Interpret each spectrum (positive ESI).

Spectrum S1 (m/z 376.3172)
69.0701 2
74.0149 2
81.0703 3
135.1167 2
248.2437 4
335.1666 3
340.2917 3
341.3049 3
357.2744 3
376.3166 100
Ion formula probably C22H43NNaO2+. This ion alone may not settle the call. Elutes at 695 s.

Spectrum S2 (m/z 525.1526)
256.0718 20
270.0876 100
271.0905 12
Ranked ion formulas (unconfirmed): C23H29N2O10S+ 0.14; C19H29N2O15+ 0.12. Elutes at 660 s.

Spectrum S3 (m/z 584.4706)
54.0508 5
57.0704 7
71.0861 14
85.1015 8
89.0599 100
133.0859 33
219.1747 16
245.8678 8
[M+NH4]+ of C30H62O9; a weak lead is CCCCCCCCCCCCCCOCCOCCOCCOCCOCCOCCOCCOCCO or something close to it. Elutes at 661 s.
Possible structures for C30H62O9 [M+NH4]+ (probability): CCCCCCCCCCCCCCOCCOCCOCCOCCOCCOCCOCCOCCO: 0.58; other: 0.42

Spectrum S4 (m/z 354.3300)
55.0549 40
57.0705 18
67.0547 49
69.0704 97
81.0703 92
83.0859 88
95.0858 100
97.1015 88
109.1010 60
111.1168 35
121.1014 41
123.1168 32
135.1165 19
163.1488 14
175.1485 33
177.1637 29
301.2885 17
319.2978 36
Low-mass fragments fit 121.1014 C9H13+, 109.1010 C8H13+, 97.1015 C7H13+, 95.0858 C7H11+, 83.0859 C6H11+, 81.0703 C6H9+, 69.0704 C5H9+, 67.0547 C5H7+. Elutes at 693 s.

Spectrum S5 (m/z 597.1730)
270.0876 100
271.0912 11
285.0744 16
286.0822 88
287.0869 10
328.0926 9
Ion formula probably C34H29O10+. Elutes at 647 s.

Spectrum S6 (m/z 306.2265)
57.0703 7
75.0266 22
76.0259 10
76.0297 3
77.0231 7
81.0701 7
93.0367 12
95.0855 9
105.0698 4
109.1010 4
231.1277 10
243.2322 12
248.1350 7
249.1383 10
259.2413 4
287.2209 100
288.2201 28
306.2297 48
Low-mass fragments fit 95.0855 C7H11+, 81.0701 C6H9+, 77.0231 C2H5O3+, 57.0703 C4H9+. Elutes at 666 s.

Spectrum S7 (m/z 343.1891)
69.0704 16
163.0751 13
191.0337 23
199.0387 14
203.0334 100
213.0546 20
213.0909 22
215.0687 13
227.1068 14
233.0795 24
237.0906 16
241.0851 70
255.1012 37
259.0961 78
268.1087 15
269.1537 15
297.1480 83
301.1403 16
Mass differences fit C2H6O to 297.1480. C21H27O4+; most likely C21H26O4 as [M+H]+. No structure assigned. Elutes at 660 s.

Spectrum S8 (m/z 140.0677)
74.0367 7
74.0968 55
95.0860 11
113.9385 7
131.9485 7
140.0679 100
Low-mass fragments fit 95.0860 C7H11+. Elutes at 678 s.

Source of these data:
The study covers: Bacteria, Fungi
Instrument: Q Exactive Plus
Setting: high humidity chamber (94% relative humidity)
Material: building material coupon swab
Data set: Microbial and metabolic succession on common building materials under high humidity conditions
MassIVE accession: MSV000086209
